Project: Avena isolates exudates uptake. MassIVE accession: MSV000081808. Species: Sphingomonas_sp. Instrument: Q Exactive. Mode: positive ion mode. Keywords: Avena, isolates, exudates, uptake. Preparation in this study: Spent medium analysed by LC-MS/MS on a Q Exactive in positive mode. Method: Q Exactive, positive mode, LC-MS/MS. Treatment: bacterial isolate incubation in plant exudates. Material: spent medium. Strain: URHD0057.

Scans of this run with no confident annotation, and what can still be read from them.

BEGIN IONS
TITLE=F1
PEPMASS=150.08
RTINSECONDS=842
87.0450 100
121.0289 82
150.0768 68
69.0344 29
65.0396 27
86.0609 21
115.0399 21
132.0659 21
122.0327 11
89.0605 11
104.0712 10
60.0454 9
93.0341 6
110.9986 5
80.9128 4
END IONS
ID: Small ions: 93.0341 C6H5O+.

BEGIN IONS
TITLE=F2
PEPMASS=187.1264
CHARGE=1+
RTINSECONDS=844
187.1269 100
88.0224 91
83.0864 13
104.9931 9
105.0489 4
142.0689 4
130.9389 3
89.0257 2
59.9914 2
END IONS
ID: Small ions: 83.0864 C6H11+.

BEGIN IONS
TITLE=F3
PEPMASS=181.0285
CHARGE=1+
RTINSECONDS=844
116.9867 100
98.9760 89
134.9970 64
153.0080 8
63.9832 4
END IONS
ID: Reads as inorganic or metal-containing ion. Estimated probability 0.80.

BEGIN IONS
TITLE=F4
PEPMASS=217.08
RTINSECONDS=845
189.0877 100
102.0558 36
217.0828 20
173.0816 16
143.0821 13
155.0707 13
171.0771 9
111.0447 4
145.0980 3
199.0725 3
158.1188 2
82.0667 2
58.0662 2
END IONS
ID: Small ions: 102.0558 C4H8NO2+.

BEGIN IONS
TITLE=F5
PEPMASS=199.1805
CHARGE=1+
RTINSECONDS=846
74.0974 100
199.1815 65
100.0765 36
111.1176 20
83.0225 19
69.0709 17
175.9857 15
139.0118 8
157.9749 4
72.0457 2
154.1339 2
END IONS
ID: Small ions: 111.1176 C8H15+, 100.0765 C5H10NO+, 74.0974 C4H12N+.

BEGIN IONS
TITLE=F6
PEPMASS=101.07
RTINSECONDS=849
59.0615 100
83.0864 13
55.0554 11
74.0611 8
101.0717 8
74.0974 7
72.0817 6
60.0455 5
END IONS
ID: Small ions: 74.0611 C3H8NO+.

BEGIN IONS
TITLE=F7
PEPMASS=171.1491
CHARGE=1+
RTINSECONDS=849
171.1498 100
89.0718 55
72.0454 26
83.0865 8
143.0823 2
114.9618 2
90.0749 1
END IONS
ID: Small ions: 89.0718 C3H9N2O+, 83.0865 C6H11+, 72.0454 C3H6NO+.

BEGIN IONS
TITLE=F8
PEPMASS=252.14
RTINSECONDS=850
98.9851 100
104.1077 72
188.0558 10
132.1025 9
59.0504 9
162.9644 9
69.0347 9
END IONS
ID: Small ions: 132.1025 C6H14NO2+, 104.1077 C5H14NO+. Possible markers: 104.1077 (choline).

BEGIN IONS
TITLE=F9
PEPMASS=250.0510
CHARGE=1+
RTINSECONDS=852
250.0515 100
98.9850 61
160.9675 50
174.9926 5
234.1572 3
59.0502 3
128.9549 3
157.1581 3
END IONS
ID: Reads as inorganic or metal-containing ion. Estimated probability 0.80.

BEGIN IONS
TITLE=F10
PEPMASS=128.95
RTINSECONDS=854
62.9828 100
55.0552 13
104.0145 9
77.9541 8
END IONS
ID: Reads as inorganic or metal-containing ion. Estimated probability 0.65.

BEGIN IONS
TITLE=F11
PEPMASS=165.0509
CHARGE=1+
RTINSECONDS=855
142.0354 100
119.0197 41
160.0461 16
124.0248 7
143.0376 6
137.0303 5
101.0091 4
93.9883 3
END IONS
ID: Reads as magnesium adduct ion (MgC6H9N2O2+). Estimated probability 0.94.

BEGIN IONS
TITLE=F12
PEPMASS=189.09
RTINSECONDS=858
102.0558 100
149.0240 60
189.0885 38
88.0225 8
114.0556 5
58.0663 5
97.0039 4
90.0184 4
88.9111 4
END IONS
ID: No confident match or formula.

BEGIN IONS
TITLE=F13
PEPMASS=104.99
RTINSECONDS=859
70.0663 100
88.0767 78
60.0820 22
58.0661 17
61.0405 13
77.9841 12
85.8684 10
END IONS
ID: No annotation.

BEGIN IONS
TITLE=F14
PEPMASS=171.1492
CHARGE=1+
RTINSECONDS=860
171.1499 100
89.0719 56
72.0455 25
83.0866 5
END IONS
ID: Small ions: 89.0719 C3H9N2O+, 83.0866 C6H11+.

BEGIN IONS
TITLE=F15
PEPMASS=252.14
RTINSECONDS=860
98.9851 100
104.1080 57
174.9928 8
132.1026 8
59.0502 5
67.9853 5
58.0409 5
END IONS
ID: Small ions: 132.1026 C6H14NO2+, 104.1080 C5H14NO+. Possible markers: 104.1080 (choline).
